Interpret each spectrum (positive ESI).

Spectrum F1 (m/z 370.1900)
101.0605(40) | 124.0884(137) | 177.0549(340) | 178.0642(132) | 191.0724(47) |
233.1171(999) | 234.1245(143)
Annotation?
Formula candidates: C15H32NO7S+ (79% of fragment height). It comes off at 4.5 min.

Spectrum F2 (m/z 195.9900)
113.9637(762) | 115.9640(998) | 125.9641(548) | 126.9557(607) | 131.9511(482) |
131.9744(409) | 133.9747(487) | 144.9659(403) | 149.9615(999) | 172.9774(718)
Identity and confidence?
Likely inorganic or metal-containing ion. It comes off at 5.0 min.

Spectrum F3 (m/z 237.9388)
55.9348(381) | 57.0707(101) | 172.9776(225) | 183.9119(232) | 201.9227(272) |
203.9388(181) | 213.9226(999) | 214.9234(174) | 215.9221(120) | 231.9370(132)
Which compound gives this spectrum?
Likely inorganic or metal-containing ion. It comes off at 4.6 min.

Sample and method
MS platform: Q Exactive
Run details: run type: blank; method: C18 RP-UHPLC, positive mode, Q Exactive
Study: ONR HumanStudy
Keywords: Sleep
